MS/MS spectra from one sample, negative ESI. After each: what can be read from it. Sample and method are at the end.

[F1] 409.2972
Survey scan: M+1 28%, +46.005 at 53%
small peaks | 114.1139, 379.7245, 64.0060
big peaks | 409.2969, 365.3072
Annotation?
Best ion formula, uncertain: C24H41O5-. RT = 224 s Energy setting: 28.
Structure candidates for C24H42O5 [M-H]-, most likely first: 8% CCCCC(CC)CC1(C(=O)O)CCC2OC2C1(CC(CC)CCCC)C(=O)O; 4% CCCCC(CC)CC1(C(=O)O)CC2OC2CC1(CC(CC)CCCC)C(=O)O; 3% CCCCCCCCC1(C(=O)O)CC2OC2CC1(CCCCCCCC)C(=O)O; 85% other
Annotated peaks: m/z 365.3072 C23H41O3-; m/z 409.2969 C24H41O5- precursor

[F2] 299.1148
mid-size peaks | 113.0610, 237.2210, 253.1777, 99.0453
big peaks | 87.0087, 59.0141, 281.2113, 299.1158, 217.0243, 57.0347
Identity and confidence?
The ion is C14H19O7-. This scan alone may not settle the call. The spectrum may be mixed. RT = 224 s Energy setting: 28.
Annotated peaks: m/z 57.0347 C3H5O-; m/z 59.0141 C2H3O2-; m/z 87.0087 C3H3O3-; m/z 99.0453 C5H7O2-; m/z 113.0610 C6H9O2-; m/z 299.1158 C14H19O7- precursor

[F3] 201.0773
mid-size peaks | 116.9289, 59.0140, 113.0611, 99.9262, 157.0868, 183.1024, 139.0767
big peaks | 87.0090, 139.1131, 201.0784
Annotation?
Best ion formula, uncertain: C9H13O5-. This scan alone may not settle the call. The spectrum may be mixed. RT = 228 s Energy setting: 28.
Annotated peaks: m/z 59.0140 C2H3O2-; m/z 87.0090 C3H3O3-; m/z 113.0611 C6H9O2-; m/z 139.0767 C8H11O2-; m/z 157.0868 C8H13O3-; m/z 201.0784 C9H13O5- precursor

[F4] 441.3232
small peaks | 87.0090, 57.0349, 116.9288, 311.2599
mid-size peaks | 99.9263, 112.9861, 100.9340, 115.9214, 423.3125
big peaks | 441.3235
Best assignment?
Best ion formula, uncertain: C25H45O6-. This scan alone may not settle the call. The spectrum may be mixed. RT = 229 s Energy setting: 28.

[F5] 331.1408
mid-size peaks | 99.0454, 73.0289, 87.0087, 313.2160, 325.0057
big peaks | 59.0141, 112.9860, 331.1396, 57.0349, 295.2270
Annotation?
Best ion formula, uncertain: C15H23O8-. The spectrum may be mixed. RT = 229 s Energy setting: 28.
Annotated peaks: m/z 57.0349 C3H5O-; m/z 59.0141 C2H3O2-; m/z 73.0289 C3H5O2-; m/z 87.0087 C3H3O3-; m/z 99.0454 C5H7O2-; m/z 331.1396 C15H23O8- precursor

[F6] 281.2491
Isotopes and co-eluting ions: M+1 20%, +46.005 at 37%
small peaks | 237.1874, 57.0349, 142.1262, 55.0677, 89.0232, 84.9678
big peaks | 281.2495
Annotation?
The ion is C18H33O2-. RT = 232 s Energy setting: 28.

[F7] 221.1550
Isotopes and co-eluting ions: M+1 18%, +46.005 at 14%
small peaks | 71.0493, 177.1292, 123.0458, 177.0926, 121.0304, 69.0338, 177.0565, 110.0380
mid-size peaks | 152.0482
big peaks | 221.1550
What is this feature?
Best ion formula, uncertain: C14H21O2-. This scan alone may not settle the call. RT = 234 s Energy setting: 28.

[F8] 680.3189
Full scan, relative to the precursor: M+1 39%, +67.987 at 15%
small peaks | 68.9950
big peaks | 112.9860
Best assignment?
Best ion formula, uncertain: C32H52NNaO11P-. This ion alone may not settle the call. RT = 234 s Energy setting: 28.
Annotated peaks: m/z 68.9950 CH2NaO2-; m/z 112.9860 C2H2NaO4-

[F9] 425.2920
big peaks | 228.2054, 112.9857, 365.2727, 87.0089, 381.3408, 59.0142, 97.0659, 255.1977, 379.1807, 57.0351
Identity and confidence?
Best ion formula, uncertain: C24H41O6-. This ion alone may not settle the call. The spectrum may be mixed. RT = 234 s Energy setting: 28.

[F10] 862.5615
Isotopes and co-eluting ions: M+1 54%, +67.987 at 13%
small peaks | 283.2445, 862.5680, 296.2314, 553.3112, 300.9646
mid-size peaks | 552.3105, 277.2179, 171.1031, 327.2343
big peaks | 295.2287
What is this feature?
Probably PC 40:7;O2, C48H82NO10P, as [M-H]-. RT = 235 s Energy setting: 28.
Annotated peaks: m/z 171.1031 C9H15O3-; m/z 277.2179 C18H29O2-; m/z 283.2445 C21H31-; m/z 295.2287 C18H31O3-; m/z 327.2343 C22H31O2-; m/z 552.3105 C29H47NO7P-; m/z 862.5680 C48H81NO10P- precursor

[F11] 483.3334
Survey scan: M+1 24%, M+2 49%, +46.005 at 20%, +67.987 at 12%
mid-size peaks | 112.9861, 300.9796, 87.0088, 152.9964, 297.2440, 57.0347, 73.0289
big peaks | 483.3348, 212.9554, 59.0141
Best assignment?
Best ion formula, uncertain: C27H47O7-. This scan alone may not settle the call. RT = 235 s Energy setting: 28.

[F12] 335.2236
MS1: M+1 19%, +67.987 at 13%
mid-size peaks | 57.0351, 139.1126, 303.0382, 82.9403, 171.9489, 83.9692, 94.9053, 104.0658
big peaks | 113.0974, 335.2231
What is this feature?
The ion is C20H31O4-. RT = 235 s Energy setting: 28.

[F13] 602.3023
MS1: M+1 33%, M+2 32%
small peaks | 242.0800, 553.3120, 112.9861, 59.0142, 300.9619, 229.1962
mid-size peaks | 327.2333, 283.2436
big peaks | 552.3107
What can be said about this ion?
Best ion formula, uncertain: C30H50ClNO7P-. RT = 236 s Energy setting: 28.

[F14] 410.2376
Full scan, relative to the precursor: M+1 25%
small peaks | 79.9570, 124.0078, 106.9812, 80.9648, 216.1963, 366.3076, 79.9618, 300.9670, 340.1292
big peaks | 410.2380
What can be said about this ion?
A weak lead: FA 20:4 amide of taurine, C22H37NO4S, [M-H]-. RT = 237 s Energy setting: 28.
Annotated peaks: m/z 80.9648 HO3S-; m/z 106.9812 C2H3O3S-; m/z 124.0078 C2H6NO3S-; m/z 216.1963 C12H26NO2-; m/z 410.2380 C22H36NO4S- precursor

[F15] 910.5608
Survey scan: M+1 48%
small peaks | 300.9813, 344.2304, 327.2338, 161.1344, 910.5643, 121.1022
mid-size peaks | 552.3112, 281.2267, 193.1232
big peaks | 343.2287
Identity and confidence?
A weak lead: PE 46:11, C51H80NO8P, [M+HCOO]-. RT = 238 s Energy setting: 28.
Annotated peaks: m/z 121.1022 C9H13-; m/z 161.1344 C12H17-; m/z 193.1232 C12H17O2-; m/z 327.2338 C22H31O2-; m/z 343.2287 C22H31O3-; m/z 552.3112 C29H47NO7P-; m/z 910.5643 C52H81NO10P- precursor

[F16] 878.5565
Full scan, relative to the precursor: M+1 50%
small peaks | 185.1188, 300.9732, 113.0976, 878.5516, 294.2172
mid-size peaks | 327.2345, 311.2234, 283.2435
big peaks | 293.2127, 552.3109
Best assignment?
Best ion formula, uncertain: C48H81NO11P-. RT = 238 s Energy setting: 28.
Annotated peaks: m/z 113.0976 C7H13O-; m/z 185.1188 C10H17O3-; m/z 283.2435 C21H31-; m/z 293.2127 C18H29O3-; m/z 311.2234 C18H31O4-; m/z 327.2345 C22H31O2-; m/z 552.3109 C29H47NO7P-; m/z 878.5516 C48H81NO11P- precursor

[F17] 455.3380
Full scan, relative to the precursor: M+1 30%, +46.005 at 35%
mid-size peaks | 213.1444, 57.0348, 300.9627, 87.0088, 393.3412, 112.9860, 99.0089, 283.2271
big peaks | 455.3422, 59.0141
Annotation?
Fragments with one fitting formula: 99.0089 C4H3O3-, 87.0088 C3H3O3-, 59.0141 C2H3O2-, 57.0348 C3H5O-. RT = 238 s Energy setting: 28.

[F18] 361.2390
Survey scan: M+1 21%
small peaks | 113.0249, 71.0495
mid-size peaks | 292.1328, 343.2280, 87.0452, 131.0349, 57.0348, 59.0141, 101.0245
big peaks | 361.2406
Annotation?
The ion is C22H33O4-. RT = 239 s Energy setting: 28.
Annotated peaks: m/z 57.0348 C3H5O-; m/z 59.0141 C2H3O2-; m/z 71.0495 C4H7O-; m/z 87.0452 C4H7O2-; m/z 101.0245 C4H5O3-; m/z 113.0249 C5H5O3-; m/z 131.0349 C5H7O4-; m/z 343.2280 C22H31O3-; m/z 361.2406 C22H33O4- precursor

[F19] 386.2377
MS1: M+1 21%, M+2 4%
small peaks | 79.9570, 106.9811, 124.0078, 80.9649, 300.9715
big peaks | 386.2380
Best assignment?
A weak lead: FA 18:2 amide of taurine, C20H37NO4S, [M-H]-. RT = 239 s Energy setting: 28.
Annotated peaks: m/z 80.9649 HO3S-; m/z 106.9811 C2H3O3S-; m/z 124.0078 C2H6NO3S-; m/z 386.2380 C20H36NO4S- precursor

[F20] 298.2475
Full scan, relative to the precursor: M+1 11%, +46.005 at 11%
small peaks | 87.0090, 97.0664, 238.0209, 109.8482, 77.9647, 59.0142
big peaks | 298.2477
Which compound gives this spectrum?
C18H33O3-; most likely C18H34O3 as [M-H]-. No structure assigned. What was isolated is the M+1 isotope of that ion. RT = 239 s Energy setting: 28.

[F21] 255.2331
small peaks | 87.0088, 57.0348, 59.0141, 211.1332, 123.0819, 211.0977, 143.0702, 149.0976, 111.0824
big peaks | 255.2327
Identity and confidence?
C16H31O2-; most likely C16H32O2 as [M-H]-. No structure assigned. The spectrum may be mixed. RT = 240 s Energy setting: 28.

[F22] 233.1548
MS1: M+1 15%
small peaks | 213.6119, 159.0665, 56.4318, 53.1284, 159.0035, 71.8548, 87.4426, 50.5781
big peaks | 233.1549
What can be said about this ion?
The ion is C15H21O2-. This scan alone may not settle the call. RT = 241 s Energy setting: 28.

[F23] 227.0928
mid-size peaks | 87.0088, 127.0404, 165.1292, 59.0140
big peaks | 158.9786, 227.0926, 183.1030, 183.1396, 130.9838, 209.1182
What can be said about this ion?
Best ion formula, uncertain: C11H15O5-. The spectrum may be mixed. RT = 241 s Energy setting: 28.

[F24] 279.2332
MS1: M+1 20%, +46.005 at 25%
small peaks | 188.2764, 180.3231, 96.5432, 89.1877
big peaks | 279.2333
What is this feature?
Best ion formula, uncertain: C18H31O2-. This scan alone may not settle the call. RT = 241 s Energy setting: 28.

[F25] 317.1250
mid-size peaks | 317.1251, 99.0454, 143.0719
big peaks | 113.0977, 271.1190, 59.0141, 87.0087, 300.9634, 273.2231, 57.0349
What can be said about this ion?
Best ion formula, uncertain: C14H21O8-. The spectrum may be mixed. RT = 242 s Energy setting: 28.
Annotated peaks: m/z 57.0349 C3H5O-; m/z 59.0141 C2H3O2-; m/z 87.0087 C3H3O3-; m/z 99.0454 C5H7O2-; m/z 113.0977 C7H13O-; m/z 143.0719 C7H11O3-; m/z 271.1190 C13H19O6-; m/z 317.1251 C14H21O8- precursor

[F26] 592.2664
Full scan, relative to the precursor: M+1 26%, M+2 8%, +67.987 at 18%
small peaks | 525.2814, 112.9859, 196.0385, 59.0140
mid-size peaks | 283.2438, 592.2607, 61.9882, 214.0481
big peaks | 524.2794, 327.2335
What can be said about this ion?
Best ion formula, uncertain: C28H44NNaO9P-. Class: Glycerophospholipids. This ion alone may not settle the call. RT = 242 s Energy setting: 28.
Annotated peaks: m/z 59.0140 C2H3O2-; m/z 112.9859 C2H2NaO4-; m/z 283.2438 C21H31-; m/z 327.2335 C22H31O2-; m/z 524.2794 C27H43NO7P-; m/z 592.2607 C28H44NNaO9P- precursor

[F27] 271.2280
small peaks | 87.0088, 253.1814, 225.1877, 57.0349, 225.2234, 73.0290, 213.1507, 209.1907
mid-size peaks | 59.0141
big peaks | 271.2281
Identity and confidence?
Best ion formula, uncertain: C16H31O3-. The spectrum may be mixed. RT = 242 s Energy setting: 28.
Annotated peaks: m/z 57.0349 C3H5O-; m/z 59.0141 C2H3O2-; m/z 73.0290 C3H5O2-; m/z 87.0088 C3H3O3-; m/z 209.1907 C14H25O-; m/z 213.1507 C12H21O3-; m/z 225.2234 C15H29O-; m/z 271.2281 C16H31O3- precursor

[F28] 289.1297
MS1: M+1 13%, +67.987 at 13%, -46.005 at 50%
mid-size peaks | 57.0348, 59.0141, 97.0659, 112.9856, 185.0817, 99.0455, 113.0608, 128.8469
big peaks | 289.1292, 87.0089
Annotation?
Best ion formula, uncertain: C13H21O7-. RT = 242 s Energy setting: 28.
Annotated peaks: m/z 57.0348 C3H5O-; m/z 59.0141 C2H3O2-; m/z 87.0089 C3H3O3-; m/z 97.0659 C6H9O-; m/z 99.0455 C5H7O2-; m/z 113.0608 C6H9O2-; m/z 185.0817 C9H13O4-; m/z 289.1292 C13H21O7- precursor

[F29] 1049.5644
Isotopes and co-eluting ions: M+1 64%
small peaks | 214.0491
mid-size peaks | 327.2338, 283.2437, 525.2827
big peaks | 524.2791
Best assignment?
Best ion formula, uncertain: C54H87N2O14P2-. Some main peaks are unassigned, so the spectrum may be mixed. RT = 243 s Energy setting: 28.

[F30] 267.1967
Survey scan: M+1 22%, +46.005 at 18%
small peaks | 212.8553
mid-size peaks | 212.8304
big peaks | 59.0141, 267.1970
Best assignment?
Best ion formula, uncertain: C16H27O3-. RT = 243 s Energy setting: 28.
Annotated peaks: m/z 59.0141 C2H3O2-; m/z 267.1970 C16H27O3- precursor

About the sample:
Species: Mus musculus
Instrument: Thermo Q Exactive HF hybrid Orbitrap
Medium: standard chow diet
Material: liver
Data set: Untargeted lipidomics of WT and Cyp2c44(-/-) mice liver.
